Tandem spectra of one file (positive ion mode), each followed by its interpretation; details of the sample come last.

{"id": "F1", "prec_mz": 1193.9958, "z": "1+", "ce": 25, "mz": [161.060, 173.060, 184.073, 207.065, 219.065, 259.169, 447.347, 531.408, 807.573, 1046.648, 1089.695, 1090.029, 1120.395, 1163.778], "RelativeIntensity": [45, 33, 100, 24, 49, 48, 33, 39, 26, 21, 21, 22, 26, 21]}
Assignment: Not annotated.

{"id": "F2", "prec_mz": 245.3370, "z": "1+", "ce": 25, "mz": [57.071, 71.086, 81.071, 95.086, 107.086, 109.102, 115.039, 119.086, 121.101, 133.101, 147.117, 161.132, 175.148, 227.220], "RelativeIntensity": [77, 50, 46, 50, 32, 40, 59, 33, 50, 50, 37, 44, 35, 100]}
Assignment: Unknown.

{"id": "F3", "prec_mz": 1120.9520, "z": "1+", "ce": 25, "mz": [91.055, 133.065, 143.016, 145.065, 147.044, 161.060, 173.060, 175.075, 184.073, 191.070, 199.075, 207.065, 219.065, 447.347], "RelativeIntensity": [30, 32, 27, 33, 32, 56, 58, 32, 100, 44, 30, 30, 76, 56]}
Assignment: Low-mass fragments fit 91.055 C7H7+.

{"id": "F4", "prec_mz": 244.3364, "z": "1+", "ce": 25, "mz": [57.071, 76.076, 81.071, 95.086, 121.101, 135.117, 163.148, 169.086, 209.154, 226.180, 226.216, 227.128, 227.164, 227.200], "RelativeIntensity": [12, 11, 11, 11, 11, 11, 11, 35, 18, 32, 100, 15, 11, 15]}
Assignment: Unknown.

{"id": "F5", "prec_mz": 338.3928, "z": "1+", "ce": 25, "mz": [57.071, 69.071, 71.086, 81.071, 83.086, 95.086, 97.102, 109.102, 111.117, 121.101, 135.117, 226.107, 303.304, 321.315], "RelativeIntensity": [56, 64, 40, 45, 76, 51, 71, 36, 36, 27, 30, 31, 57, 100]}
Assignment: Low-mass fragments fit 109.102 C8H13+, 97.102 C7H13+, 95.086 C7H11+, 83.086 C6H11+, 81.071 C6H9+, 71.086 C5H11+, 69.071 C5H9+, 57.071 C4H9+.

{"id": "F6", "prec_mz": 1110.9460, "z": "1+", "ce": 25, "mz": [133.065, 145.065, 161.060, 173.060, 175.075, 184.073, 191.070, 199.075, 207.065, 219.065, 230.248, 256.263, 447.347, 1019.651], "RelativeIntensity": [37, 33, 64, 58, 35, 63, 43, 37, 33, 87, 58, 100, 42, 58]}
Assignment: No confident match or formula.

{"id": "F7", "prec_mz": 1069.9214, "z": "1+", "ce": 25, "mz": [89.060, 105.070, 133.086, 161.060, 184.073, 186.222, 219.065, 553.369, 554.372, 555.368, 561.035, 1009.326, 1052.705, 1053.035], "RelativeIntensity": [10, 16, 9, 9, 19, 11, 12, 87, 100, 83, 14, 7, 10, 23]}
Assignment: Low-mass fragments fit 105.070 C8H9+, 89.060 C4H9O2+.

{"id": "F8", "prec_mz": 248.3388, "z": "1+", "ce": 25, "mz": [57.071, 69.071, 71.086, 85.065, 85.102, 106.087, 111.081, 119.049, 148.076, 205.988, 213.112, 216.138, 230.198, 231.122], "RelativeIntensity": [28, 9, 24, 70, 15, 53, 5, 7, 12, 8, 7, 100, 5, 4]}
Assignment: Unassigned.

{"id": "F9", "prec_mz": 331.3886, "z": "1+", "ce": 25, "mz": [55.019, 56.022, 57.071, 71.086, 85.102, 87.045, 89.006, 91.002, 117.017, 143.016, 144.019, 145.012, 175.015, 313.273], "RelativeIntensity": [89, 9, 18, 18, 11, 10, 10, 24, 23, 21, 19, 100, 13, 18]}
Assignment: Low-mass fragments fit 87.045 C4H7O2+, 85.102 C6H13+, 71.086 C5H11+, 57.071 C4H9+.

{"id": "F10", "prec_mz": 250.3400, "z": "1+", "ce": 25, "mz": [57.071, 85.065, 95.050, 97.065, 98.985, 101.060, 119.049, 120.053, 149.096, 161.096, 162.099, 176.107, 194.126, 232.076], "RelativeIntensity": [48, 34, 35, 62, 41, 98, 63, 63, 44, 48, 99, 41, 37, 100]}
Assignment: No confident match or formula.

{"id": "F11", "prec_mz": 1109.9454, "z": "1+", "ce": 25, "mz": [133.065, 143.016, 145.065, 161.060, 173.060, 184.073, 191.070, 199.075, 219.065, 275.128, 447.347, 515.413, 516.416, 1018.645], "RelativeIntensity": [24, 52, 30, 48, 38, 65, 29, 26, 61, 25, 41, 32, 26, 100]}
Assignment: No confident match or formula.

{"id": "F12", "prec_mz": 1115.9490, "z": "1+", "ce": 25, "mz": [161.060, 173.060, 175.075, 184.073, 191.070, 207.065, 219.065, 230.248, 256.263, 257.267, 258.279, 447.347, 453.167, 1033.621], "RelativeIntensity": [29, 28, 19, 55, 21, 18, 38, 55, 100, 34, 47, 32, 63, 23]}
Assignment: No annotation.

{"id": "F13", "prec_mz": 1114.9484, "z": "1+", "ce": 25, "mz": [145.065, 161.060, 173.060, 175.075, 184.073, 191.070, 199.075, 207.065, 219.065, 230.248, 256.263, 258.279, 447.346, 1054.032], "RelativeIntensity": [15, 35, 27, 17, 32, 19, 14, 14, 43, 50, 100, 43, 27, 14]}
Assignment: No annotation.

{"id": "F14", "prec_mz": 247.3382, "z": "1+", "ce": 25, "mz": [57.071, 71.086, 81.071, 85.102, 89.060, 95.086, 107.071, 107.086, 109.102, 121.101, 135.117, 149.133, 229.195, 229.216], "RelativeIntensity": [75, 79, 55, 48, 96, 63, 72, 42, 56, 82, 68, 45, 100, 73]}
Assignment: No annotation.

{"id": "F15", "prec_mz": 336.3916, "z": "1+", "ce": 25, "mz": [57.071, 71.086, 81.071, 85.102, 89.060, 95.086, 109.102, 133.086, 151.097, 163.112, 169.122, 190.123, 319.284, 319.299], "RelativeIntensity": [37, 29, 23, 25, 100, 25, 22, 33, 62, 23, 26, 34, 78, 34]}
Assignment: Low-mass fragments fit 109.102 C8H13+, 95.086 C7H11+, 89.060 C4H9O2+, 85.102 C6H13+, 81.071 C6H9+, 71.086 C5H11+, 57.071 C4H9+.

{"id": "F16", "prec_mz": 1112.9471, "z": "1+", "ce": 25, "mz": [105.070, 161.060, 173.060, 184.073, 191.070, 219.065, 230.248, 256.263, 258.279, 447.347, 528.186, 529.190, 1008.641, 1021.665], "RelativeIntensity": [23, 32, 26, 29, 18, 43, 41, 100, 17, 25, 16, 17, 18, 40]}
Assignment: Low-mass fragments fit 105.070 C8H9+.

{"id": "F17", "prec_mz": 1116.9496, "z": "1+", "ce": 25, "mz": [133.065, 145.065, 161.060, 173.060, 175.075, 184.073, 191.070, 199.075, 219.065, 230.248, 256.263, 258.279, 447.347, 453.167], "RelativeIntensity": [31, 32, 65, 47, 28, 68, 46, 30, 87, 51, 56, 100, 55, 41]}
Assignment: Unknown.

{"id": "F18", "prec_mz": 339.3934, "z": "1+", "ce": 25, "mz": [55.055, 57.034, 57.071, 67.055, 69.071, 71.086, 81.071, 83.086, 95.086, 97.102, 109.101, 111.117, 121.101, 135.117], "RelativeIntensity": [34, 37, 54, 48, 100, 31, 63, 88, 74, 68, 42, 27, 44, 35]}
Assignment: Low-mass fragments fit 111.117 C8H15+, 109.101 C8H13+, 97.102 C7H13+, 95.086 C7H11+, 83.086 C6H11+, 81.071 C6H9+, 71.086 C5H11+, 69.071 C5H9+, 67.055 C5H7+, 57.071 C4H9+, 57.034 C3H5O+.

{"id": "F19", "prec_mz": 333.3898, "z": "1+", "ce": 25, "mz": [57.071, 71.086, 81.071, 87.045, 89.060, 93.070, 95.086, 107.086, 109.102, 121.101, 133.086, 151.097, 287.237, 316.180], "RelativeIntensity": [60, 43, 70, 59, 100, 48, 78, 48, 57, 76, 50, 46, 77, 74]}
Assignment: Low-mass fragments fit 109.102 C8H13+, 107.086 C8H11+, 95.086 C7H11+, 93.070 C7H9+, 89.060 C4H9O2+, 87.045 C4H7O2+, 81.071 C6H9+, 71.086 C5H11+.

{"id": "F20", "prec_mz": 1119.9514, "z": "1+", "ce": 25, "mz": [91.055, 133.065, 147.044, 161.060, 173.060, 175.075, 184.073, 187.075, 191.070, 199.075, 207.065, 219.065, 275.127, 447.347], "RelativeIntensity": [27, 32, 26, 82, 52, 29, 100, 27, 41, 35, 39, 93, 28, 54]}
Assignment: Low-mass fragments fit 91.055 C7H7+.

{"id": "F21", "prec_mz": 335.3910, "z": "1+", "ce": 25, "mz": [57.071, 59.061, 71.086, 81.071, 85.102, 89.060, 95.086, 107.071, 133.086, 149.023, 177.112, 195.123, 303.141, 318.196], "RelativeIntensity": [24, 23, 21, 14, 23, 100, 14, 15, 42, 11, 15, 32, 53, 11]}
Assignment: Low-mass fragments fit 107.071 C4H11O3+, 95.086 C7H11+, 89.060 C4H9O2+, 85.102 C6H13+, 81.071 C6H9+, 71.086 C5H11+, 59.061 C2H7N2+.

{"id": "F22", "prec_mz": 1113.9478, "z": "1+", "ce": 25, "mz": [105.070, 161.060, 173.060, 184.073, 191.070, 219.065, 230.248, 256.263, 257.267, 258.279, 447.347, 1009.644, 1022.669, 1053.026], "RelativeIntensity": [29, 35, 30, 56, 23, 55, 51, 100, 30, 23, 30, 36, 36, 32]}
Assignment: Low-mass fragments fit 105.070 C8H9+.

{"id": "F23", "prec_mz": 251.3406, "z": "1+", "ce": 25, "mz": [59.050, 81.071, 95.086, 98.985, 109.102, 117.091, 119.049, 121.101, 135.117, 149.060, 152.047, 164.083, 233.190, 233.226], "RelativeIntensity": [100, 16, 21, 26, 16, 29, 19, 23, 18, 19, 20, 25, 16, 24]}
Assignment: No confident match or formula.

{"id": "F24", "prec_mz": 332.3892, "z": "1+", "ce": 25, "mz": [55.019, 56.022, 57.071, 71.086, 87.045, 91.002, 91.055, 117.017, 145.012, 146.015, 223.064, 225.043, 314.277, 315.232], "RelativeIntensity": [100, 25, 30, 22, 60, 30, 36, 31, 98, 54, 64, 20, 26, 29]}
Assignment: Low-mass fragments fit 91.055 C7H7+, 87.045 C4H7O2+, 71.086 C5H11+.

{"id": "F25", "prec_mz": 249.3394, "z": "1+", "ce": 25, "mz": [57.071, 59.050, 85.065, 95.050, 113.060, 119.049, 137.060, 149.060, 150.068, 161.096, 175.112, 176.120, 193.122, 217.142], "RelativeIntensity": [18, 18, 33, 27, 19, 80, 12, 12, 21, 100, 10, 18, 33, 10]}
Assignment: Not annotated.

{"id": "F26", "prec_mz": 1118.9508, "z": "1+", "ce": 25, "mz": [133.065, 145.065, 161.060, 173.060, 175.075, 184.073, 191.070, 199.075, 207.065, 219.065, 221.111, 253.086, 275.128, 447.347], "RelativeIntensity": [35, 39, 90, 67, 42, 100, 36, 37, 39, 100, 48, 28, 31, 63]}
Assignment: Unknown.

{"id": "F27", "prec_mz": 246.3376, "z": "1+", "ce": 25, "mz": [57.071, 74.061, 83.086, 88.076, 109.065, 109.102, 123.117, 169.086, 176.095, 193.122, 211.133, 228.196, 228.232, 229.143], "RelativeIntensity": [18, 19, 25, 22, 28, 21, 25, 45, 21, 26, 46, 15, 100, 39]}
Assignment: Not annotated.

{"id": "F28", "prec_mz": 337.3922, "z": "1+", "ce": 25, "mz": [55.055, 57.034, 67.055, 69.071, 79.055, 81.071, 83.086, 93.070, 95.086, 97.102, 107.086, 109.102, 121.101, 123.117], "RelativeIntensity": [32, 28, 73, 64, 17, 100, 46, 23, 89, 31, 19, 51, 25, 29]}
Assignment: Low-mass fragments fit 109.102 C8H13+, 107.086 C8H11+, 97.102 C7H13+, 95.086 C7H11+, 93.070 C7H9+, 83.086 C6H11+, 81.071 C6H9+, 79.055 C6H7+, 69.071 C5H9+, 67.055 C5H7+.

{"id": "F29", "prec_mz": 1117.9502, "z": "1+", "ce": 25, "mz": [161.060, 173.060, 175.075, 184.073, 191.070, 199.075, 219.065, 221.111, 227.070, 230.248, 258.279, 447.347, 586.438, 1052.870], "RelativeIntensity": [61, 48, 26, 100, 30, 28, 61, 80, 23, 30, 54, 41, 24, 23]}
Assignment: No confident match or formula.

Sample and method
Organism or sample type: Mus musculus
Instrument: Thermo Q Exactive Plus Orbitrap
Study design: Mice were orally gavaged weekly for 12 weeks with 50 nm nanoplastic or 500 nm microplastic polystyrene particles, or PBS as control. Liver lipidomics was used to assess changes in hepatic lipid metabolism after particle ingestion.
Dose: 100 mg/kg body weight weekly
Treatment: 500 nm polystyrene microplastic
Time: 12 weeks
Material: liver
Sample: chromatography: None (Direct infusion)
Study: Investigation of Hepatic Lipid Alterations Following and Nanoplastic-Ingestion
